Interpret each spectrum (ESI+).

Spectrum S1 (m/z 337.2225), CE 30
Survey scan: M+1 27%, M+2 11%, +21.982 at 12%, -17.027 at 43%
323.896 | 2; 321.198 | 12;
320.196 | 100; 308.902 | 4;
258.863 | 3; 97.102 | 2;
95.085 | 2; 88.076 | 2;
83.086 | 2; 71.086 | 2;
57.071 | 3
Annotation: Tentative composition C17H29N4O3+. This ion alone may not settle the call. Retention 11.2 min.

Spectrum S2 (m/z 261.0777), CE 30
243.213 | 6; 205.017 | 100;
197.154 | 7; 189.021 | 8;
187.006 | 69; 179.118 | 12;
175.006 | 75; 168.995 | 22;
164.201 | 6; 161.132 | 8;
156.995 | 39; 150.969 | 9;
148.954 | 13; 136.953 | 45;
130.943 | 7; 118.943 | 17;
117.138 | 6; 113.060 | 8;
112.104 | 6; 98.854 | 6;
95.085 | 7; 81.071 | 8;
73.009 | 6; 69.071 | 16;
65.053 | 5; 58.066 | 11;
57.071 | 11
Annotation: Neutral losses: C4H8 to 205.017. By mass alone: 113.060 C6H9O2+, 95.085 C7H11+. Formula candidates: C14H14ClN2O+ 0.09. Retention 11.3 min.

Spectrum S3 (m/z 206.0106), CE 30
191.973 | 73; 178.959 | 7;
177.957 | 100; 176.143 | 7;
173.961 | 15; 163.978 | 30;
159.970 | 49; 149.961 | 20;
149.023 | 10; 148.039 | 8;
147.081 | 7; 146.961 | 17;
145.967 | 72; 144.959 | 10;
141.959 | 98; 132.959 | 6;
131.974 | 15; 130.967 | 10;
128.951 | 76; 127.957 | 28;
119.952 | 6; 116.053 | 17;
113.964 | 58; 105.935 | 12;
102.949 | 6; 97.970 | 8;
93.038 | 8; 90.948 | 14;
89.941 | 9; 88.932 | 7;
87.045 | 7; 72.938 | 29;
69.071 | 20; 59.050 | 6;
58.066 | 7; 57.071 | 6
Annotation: Reads as inorganic or metal-containing ion. Retention 11.4 min.

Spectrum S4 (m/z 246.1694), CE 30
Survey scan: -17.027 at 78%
226.895 | 28; 217.952 | 36;
215.130 | 30 C11H19O4+ (CH5N lost); 211.134 | 28 C12H19O3+ (H2O + NH3 lost);
199.946 | 26; 169.087 | 37 C9H13O3+ (C3H11NO lost);
153.922 | 100; 133.103 | 31 C10H13+;
109.101 | 26 C8H13+; 95.086 | 26 C7H11+;
88.076 | 24 C4H10NO+; 58.066 | 79 C3H8N+;
57.071 | 38 C4H9+
Annotation: Tentative composition C12H24NO4+. Retention 11.5 min.

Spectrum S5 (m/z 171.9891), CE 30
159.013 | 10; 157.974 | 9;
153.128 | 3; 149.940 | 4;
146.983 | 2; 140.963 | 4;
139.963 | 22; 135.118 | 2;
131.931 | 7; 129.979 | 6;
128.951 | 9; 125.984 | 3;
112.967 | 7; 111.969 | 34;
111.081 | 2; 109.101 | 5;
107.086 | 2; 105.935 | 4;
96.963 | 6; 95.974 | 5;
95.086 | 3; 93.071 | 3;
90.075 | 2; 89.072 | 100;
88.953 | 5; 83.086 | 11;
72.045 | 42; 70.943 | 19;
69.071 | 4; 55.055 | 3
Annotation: Neutral losses: CH4O to 139.963, C2H4O2 to 111.969. Retention 11.5 min.

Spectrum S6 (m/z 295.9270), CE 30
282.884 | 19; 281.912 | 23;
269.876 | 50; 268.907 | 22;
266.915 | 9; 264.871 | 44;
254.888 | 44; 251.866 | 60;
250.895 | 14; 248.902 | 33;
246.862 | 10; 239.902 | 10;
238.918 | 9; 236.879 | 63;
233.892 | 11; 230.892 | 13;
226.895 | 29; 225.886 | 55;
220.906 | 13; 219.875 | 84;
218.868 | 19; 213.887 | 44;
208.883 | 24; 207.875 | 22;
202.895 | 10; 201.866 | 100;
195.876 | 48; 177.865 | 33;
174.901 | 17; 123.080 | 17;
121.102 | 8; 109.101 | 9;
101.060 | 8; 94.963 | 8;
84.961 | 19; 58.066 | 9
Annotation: Reads as inorganic or metal-containing ion. Retention 11.5 min.

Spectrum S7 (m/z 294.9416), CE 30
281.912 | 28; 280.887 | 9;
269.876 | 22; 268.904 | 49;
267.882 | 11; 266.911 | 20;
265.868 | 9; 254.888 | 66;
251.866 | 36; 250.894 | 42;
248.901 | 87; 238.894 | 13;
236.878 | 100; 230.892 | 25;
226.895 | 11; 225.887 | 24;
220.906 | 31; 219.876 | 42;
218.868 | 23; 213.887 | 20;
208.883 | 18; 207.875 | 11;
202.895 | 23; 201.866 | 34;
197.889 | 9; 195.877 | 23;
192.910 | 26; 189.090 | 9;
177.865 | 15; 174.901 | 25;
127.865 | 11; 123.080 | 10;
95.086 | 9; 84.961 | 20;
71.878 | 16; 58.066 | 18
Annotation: Reads as inorganic or metal-containing ion. Retention 11.5 min.

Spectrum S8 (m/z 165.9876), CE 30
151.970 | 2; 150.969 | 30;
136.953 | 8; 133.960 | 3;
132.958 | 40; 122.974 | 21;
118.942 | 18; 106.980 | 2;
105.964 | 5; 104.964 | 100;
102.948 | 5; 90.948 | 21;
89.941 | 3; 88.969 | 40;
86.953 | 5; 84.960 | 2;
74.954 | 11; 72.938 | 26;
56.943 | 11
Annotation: Reads as inorganic or metal-containing ion. Retention 11.6 min.

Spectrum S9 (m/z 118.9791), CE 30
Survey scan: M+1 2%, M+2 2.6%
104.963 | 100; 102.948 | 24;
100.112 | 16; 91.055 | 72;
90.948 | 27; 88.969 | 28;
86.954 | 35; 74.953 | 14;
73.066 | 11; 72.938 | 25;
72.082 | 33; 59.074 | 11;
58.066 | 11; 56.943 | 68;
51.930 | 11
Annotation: Reads as inorganic or metal-containing ion. This scan alone may not settle the call. Retention 11.6 min.

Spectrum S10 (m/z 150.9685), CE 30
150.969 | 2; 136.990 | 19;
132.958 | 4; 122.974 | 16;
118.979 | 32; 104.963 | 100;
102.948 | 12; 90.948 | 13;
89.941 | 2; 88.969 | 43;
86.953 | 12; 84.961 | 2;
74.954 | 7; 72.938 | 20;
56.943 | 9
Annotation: Reads as inorganic or metal-containing ion. Retention 11.6 min.

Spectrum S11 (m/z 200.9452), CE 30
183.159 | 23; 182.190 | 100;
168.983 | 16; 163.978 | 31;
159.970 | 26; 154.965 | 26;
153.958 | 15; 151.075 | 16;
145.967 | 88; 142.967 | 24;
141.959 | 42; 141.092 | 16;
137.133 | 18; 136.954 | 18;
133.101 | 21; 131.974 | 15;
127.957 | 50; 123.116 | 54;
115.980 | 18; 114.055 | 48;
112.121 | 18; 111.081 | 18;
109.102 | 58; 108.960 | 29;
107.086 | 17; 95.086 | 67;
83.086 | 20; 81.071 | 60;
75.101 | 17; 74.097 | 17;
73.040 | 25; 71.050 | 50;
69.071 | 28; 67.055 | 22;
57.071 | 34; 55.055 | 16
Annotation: Unknown. Retention 11.7 min.

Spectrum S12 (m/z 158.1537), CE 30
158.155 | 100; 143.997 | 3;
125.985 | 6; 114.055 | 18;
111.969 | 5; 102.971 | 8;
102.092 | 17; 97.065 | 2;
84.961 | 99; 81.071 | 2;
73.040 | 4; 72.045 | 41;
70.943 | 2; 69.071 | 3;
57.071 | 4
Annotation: Likely formula C9H19NO ([M+H]+, ion C9H20NO+). Retention 11.7 min.

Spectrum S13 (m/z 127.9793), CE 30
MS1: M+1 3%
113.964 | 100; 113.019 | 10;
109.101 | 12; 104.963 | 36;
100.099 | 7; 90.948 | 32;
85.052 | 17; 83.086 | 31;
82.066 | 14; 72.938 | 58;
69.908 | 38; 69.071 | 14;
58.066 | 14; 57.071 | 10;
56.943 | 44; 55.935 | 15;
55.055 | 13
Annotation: Reads as inorganic or metal-containing ion. Retention 11.7 min.

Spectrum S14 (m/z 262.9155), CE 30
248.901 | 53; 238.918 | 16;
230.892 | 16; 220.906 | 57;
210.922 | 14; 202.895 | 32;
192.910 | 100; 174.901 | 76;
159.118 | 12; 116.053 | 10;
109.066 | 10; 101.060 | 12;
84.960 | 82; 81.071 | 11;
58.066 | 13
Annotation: Reads as inorganic or metal-containing ion. Retention 11.7 min.

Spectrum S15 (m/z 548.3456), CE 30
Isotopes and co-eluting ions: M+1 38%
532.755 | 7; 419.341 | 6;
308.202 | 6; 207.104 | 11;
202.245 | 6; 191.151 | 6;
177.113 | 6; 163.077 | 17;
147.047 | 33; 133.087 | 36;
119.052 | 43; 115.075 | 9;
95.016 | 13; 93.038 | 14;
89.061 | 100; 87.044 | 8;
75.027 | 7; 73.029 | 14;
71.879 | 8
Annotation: By mass alone: 133.087 C6H13O3+, 115.075 C6H11O2+, 89.061 C4H9O2+, 87.044 C4H7O2+, 73.029 C3H5O2+. Possible markers: 133.087 (polyethylene glycol unit), 89.061 (polyethylene glycol unit). Retention 11.7 min.

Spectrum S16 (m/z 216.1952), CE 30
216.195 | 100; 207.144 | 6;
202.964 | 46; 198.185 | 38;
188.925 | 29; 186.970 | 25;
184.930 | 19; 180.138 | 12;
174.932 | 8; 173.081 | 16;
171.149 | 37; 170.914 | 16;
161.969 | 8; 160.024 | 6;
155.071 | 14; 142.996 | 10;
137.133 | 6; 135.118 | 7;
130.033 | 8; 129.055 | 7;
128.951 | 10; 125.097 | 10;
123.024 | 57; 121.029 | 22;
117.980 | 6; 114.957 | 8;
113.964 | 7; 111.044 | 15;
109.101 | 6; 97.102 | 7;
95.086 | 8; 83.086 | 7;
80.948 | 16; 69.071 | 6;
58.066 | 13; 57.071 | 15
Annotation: Ion formula C12H26NO2+; adduct and structure open. Some main peaks are unassigned, so the spectrum may be mixed. Retention 11.7 min.

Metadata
Source: Homo sapiens
Instrument: Agilent 6545 QTOF
Preparation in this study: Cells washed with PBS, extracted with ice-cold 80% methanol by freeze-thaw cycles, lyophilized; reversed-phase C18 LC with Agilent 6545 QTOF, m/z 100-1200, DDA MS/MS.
Strain: MDA-MB-231
Material: breast cancer cells
Genotype: control (empty vector)
Extract: 80% methanol
Sample: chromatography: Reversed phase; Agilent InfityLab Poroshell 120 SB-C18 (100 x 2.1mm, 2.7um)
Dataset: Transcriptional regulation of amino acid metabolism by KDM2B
